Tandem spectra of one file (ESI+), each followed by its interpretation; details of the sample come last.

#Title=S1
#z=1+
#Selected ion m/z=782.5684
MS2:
782.5681,100 = precursor
723.4948,51 = C39H73NaO8P+ loss of C3H9N
599.5020,34
577.5199,15 = C37H69O4+
549.4890,2 = C35H65O4+
537.3797,2
511.3626,2
509.3484,3
467.2545,3 = C23H41NaO6P+
441.2382,2
265.2524,1
184.0732,1
146.9817,36 = C2H5NaO4P+
121.1010,1
109.1010,2 = C8H13+
95.0854,3 = C7H11+
86.9539,2
86.0963,8 = C5H12N+
Annotation: Best ion formula, uncertain: C42H82NNaO8P+. Likely class: Glycerophospholipids. Estimated probability 0.85. It comes off at 445 s. Energy setting: 35.

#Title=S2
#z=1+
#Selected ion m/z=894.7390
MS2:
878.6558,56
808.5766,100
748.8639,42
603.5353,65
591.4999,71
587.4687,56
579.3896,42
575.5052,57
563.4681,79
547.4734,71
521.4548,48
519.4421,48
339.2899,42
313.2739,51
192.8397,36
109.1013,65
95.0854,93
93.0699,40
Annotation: Low-mass fragments fit 109.1013 C8H13+, 95.0854 C7H11+, 93.0699 C7H9+. No confident formula. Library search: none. It comes off at 434 s. Energy setting: 35.

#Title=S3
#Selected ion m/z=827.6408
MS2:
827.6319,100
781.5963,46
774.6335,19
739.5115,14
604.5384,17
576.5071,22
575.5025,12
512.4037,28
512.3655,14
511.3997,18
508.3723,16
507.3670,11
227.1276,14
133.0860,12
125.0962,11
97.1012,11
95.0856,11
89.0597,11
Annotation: Precursor loses C2H6O to 781.5963. Low-mass fragments fit 125.0962 C8H13O+, 97.1012 C7H13+, 95.0856 C7H11+, 89.0597 C4H9O2+. Often a marker: 89.0597 (polyethylene glycol unit); isomers are possible. No confident formula. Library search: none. It comes off at 443 s. Energy setting: 35.

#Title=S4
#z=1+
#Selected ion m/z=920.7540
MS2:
867.7067,100 = C55H95O7+ loss of 2 H2O + NH3
849.6958,62 = C55H93O6+ loss of H9NO3
823.6817,53 = C53H91O6+ loss of C2H11NO3
629.4780,72
611.4690,60
605.4778,73 = C37H65O6+
603.4601,48 = C37H63O6+
601.4487,72
591.4968,53 = C37H67O5+
589.4831,84 = C37H65O5+
573.4885,96 = C37H65O4+
563.4684,46 = C35H63O5+
293.2113,66 = C18H29O3+
277.2169,57 = C18H29O2+
133.0860,81
121.1012,46 = C9H13+
109.1011,44 = C8H13+
95.0855,72 = C7H11+
Annotation: Best ion formula, uncertain: C55H102NO9+. Estimated probability 0.65. It comes off at 435 s. Energy setting: 35.

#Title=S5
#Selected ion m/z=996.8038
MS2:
867.7091,75 = C58H93NO4+•
767.6193,100 = C49H83O6+
753.5983,82
742.3146,44
589.4828,97 = C37H65O5+
577.5184,75 = C37H69O4+
573.4924,63 = C40H63NO+•
530.0740,40
529.3869,54
507.4070,65 = C34H53NO2+•
467.3748,100 = C28H51O5+
277.2164,70 = C18H29O2+
163.1484,43 = C12H19+
161.1333,40 = C12H17+
149.1328,42 = C11H17+
135.1170,45 = C10H15+
133.0861,49
109.1012,78 = C8H13+
Annotation: Best ion formula, uncertain: C65H106NO6+. Likely class: Glycerolipids. Estimated probability 0.80. It comes off at 447 s. Energy setting: 35.

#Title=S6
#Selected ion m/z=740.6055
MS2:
705.5679,27 = C43H77O7+ loss of H2O + NH3
587.6918,14
523.3963,14
521.4580,17 = C33H61O4+
485.1661,17
484.3531,14
371.9449,18
367.3368,100 = C27H43+
339.2906,16 = C21H39O3+
323.9289,15
301.9721,16
285.2442,18 = C20H31N+•
133.1012,21
133.0860,31
121.1012,23 = C9H13+
109.1012,14 = C8H13+
95.0855,26 = C7H11+
89.0597,37
Annotation: Best ion formula, uncertain: C43H82NO8+. Estimated probability 0.72. It comes off at 441 s. Energy setting: 35.

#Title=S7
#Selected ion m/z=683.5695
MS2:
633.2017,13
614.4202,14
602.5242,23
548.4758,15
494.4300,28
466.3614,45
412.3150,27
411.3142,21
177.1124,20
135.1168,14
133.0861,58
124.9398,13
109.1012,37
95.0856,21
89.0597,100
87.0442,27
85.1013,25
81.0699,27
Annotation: Low-mass fragments fit 135.1168 C10H15+, 109.1012 C8H13+, 95.0856 C7H11+, 89.0597 C4H9O2+, 87.0442 C4H7O2+, 85.1013 C6H13+, 81.0699 C6H9+. Often a marker: 89.0597 (polyethylene glycol unit); isomers are possible. No confident formula. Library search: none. The spectrum may be mixed. It comes off at 436 s. Energy setting: 35.

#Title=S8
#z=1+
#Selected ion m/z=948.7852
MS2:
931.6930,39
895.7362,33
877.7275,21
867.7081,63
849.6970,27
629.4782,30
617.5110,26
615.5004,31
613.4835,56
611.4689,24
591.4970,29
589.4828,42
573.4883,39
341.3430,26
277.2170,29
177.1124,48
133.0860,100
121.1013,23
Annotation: Low-mass fragments fit 121.1013 C9H13+. No confident formula. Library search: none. It comes off at 436 s. Energy setting: 35.

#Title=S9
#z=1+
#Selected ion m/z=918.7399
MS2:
865.6921,22 = C55H93O7+ loss of 2 H2O + NH3
849.6974,23
782.5681,71
631.4940,23 = C39H67O6+
629.4786,27 = C39H65O6+
627.4624,66
605.4780,25 = C37H65O6+
603.4634,24 = C37H63O6+
601.4463,47 = C37H61O6+
589.4833,96 = C37H65O5+
587.4677,43 = C37H63O5+
573.4892,36 = C37H65O4+
293.2115,100 = C18H29O3+
277.2165,59 = C18H29O2+
135.1168,28 = C10H15+
109.1011,23 = C8H13+
95.0855,28 = C7H11+
93.0698,23 = C7H9+
Annotation: Best ion formula, uncertain: C55H100NO9+. It comes off at 448 s. Energy setting: 35.

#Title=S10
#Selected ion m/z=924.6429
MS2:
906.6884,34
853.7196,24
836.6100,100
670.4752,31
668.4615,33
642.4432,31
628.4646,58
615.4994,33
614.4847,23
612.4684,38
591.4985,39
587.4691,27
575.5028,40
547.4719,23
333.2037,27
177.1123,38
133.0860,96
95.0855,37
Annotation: Low-mass fragments fit 95.0855 C7H11+. No confident formula. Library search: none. It comes off at 438 s. Energy setting: 35.

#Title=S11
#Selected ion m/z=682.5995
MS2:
619.5306,10 = C39H71O5+ loss of C2H9NO
601.5234,7
547.4717,16
493.4278,9
465.3584,20
439.3070,8
411.3111,12 = C24H43O5+
411.2764,7
339.2900,13 = C21H39O3+
221.1384,10
177.1122,27
133.0860,66
117.0910,8 = C6H13O2+
109.1012,8 = C8H13+
89.0597,100
87.0441,25 = C4H7O2+
85.1012,16 = C6H13+
81.0699,7 = C6H9+
Annotation: Ion C41H80NO6+, likely [M+NH4]+ of C41H76O6; structure open. Estimated probability 0.87. The spectrum may be mixed. It comes off at 434 s. Energy setting: 35.

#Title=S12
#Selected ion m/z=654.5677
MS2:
619.5305,52 = C39H71O5+ loss of H2O + NH3
601.5201,53 = C39H69O4+ loss of 2 H2O + NH3
493.3901,9
477.3955,11
355.2856,23 = C21H39O4+
339.2903,100 = C21H39O3+
337.2745,26 = C21H37O3+
263.2373,11 = C18H31O+
135.1170,7 = C10H15+
123.1169,6 = C9H15+
121.1013,10 = C9H13+
109.1012,13 = C8H13+
107.0856,6 = C8H11+
97.1012,10 = C7H13+
95.0856,17 = C7H11+
93.0699,6 = C7H9+
83.0855,10 = C6H11+
81.0699,17 = C6H9+
Annotation: Ion C39H76NO6+, likely [M+NH4]+ of C39H72O6; structure open. Estimated probability 0.94. It comes off at 436 s. Energy setting: 35.

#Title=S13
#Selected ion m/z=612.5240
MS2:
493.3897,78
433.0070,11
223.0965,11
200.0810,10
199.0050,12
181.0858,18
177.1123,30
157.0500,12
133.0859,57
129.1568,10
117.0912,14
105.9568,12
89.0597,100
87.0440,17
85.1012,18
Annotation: Low-mass fragments fit 117.0912 C6H13O2+, 89.0597 C4H9O2+, 87.0440 C4H7O2+, 85.1012 C6H13+. Often a marker: 89.0597 (polyethylene glycol unit); isomers are possible. No confident formula. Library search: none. The spectrum may be mixed. It comes off at 442 s. Energy setting: 35.

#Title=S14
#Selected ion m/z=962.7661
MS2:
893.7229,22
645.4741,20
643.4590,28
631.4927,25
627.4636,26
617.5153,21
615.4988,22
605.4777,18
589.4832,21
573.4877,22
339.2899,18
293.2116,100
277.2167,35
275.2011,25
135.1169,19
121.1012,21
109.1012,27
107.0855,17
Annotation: Low-mass fragments fit 135.1169 C10H15+, 121.1012 C9H13+, 109.1012 C8H13+, 107.0855 C8H11+. No confident formula. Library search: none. It comes off at 439 s. Energy setting: 35.

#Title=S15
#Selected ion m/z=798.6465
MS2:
763.6079,26 = C46H83O8+ loss of H2O + NH3
745.5986,18 = C46H81O7+ loss of 2 H2O + NH3
593.5146,40 = C37H69O5+
575.5047,41 = C37H67O4+
525.3798,58 = C30H53O7+
507.3694,38
491.3722,11
483.3695,100 = C28H51O6+
467.3743,40 = C28H51O5+
313.2746,26 = C19H37O3+
263.2370,12 = C18H31O+
227.1281,92 = C12H19O4+
189.1121,21 = C9H17O4+
125.0962,25 = C8H13O+
109.1013,22 = C8H13+
107.0855,14 = C8H11+
97.1010,16 = C7H13+
95.0856,20 = C7H11+
Annotation: Best ion formula, uncertain: C46H88NO9+. Estimated probability 0.69. It comes off at 438 s. Energy setting: 35.

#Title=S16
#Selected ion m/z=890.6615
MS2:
872.6486,13 = C48H90NO12+ loss of H2O
855.6703,29
645.4719,17
617.4417,22
605.4782,19
603.4617,11
601.4471,17
587.4675,12
577.4460,12
563.4681,40 = C35H63O5+
561.4515,32
548.5413,43 = C36H70NO2+
545.4582,14
293.2116,70 = C18H29O3+
282.2798,13 = C18H36NO+
277.2168,20 = C18H29O2+
264.2690,100 = C18H34N+
95.0855,12 = C7H11+
Annotation: Ion C48H92NO13+, likely [M+H]+ of C48H91NO13; structure open. A better scan would help confirm this. Estimated probability 0.85. It comes off at 443 s. Energy setting: 35.

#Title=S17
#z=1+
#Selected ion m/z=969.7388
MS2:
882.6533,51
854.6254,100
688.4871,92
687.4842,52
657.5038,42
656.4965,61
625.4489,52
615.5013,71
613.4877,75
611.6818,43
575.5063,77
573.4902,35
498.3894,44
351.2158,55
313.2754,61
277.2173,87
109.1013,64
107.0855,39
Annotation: Low-mass fragments fit 109.1013 C8H13+, 107.0855 C8H11+. No confident formula. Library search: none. It comes off at 435 s. Energy setting: 35.

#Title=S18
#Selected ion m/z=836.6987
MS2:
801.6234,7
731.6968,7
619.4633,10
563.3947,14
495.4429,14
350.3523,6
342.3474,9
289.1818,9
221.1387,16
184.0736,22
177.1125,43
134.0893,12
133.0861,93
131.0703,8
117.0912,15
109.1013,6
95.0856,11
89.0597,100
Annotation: Low-mass fragments fit 131.0703 C6H11O3+, 117.0912 C6H13O2+, 109.1013 C8H13+, 95.0856 C7H11+, 89.0597 C4H9O2+. Often a marker: 89.0597 (polyethylene glycol unit); isomers are possible. No confident formula. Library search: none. The spectrum may be mixed. It comes off at 439 s. Energy setting: 35.

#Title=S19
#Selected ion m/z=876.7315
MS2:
859.6360,26
823.6818,76 = C53H91O6+ loss of 2 H2O + NH3
756.5538,48
697.4815,14
589.4835,15 = C37H65O5+
587.4651,20 = C37H63O5+
585.4514,16
573.4868,14 = C37H65O4+
561.4503,18 = C35H61O5+
557.4210,20
545.4571,19 = C35H61O4+
533.4225,17 = C33H57O5+
277.2167,18 = C18H29O2+
221.1389,19
177.1123,34
146.9822,13
133.0860,100
95.0855,20 = C7H11+
Annotation: Best ion formula, uncertain: C53H98NO8+. The spectrum may be mixed. It comes off at 444 s. Energy setting: 35.

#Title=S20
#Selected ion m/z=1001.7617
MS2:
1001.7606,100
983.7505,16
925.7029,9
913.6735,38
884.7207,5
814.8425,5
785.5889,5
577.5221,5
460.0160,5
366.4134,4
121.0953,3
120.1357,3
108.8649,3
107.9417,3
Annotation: Best ion formula, uncertain: C65H102NaO6+. Another ion of the same compound would help confirm this. It comes off at 447 s. Energy setting: 35.

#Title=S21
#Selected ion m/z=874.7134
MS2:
786.5963,27
782.8630,26
754.5915,68
587.4681,47 = C37H63O5+
585.4530,41 = C37H61O5+
575.5049,42 = C37H67O4+
571.5273,29 = C35H71O5+
571.4743,27 = C37H63O4+
561.4519,100 = C35H61O5+
559.4355,70 = C35H59O5+
557.4222,27 = C35H57O5+
545.4574,74 = C35H61O4+
311.2570,25 = C19H35O3+
277.2162,67 = C18H29O2+
179.1431,25 = C12H19O+
121.1012,30 = C9H13+
95.0856,26 = C7H11+
93.0700,27 = C7H9+
Annotation: Best ion formula, uncertain: C53H96NO8+. It comes off at 448 s. Energy setting: 35.

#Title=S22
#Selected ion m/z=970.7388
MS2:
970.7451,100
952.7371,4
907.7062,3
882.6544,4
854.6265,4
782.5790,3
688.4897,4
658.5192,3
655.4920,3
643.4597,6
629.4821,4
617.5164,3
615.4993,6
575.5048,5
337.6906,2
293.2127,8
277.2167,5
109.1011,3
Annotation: Low-mass fragments fit 109.1011 C8H13+. No confident formula. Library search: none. It comes off at 448 s. Energy setting: 35.

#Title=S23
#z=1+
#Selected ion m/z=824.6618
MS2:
789.6240,29 = C48H85O8+ loss of H2O + NH3
771.6130,19 = C48H83O7+ loss of 2 H2O + NH3
756.5505,20
619.5296,36 = C39H71O5+
601.5194,36 = C39H69O4+
525.3791,36 = C30H53O7+
523.3618,12 = C30H51O7+
509.3843,100 = C30H53O6+
507.3681,43 = C30H51O6+
493.3893,23 = C30H53O5+
491.3739,20 = C30H51O5+
339.2903,17 = C21H39O3+
227.1280,88 = C12H19O4+
189.1125,21 = C9H17O4+
125.0962,21 = C8H13O+
109.1013,16 = C8H13+
97.1012,21 = C7H13+
95.0856,16 = C7H11+
Annotation: Best ion formula, uncertain: C48H90NO9+. It comes off at 446 s. Energy setting: 35.

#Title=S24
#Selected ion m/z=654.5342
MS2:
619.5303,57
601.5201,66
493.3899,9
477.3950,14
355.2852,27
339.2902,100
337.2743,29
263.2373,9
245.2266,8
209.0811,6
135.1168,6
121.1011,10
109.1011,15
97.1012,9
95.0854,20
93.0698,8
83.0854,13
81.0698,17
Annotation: Low-mass fragments fit 135.1168 C10H15+, 121.1011 C9H13+, 109.1011 C8H13+, 97.1012 C7H13+, 95.0854 C7H11+, 93.0698 C7H9+, 83.0854 C6H11+, 81.0698 C6H9+. No confident formula. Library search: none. The spectrum may be mixed. It comes off at 441 s. Energy setting: 35.

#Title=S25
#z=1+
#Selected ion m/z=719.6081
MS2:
719.6110,4 = precursor
184.0750,100 = C12H10NO+
125.0009,6 = C2H6O4P+
89.0603,1
86.0971,8 = C5H12N+
Annotation: Ion C40H84N2O6P+, likely [M+H]+ of C40H83N2O6P; structure open. Likely class: Sphingolipids. Estimated probability 0.89. It comes off at 439 s. Energy setting: 35.

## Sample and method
Organism or sample type: Homo sapiens
Instrument: Obitrap ID-X Tribrid
Study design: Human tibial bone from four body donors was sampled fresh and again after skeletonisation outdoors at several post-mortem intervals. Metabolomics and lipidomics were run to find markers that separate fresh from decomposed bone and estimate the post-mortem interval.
Material: tibial bone
Method: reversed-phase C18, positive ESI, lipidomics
Clinical group: deceased body donor
Time: 2-10 days (fresh, pre-placement)
Decomposition stage: Fresh
Title: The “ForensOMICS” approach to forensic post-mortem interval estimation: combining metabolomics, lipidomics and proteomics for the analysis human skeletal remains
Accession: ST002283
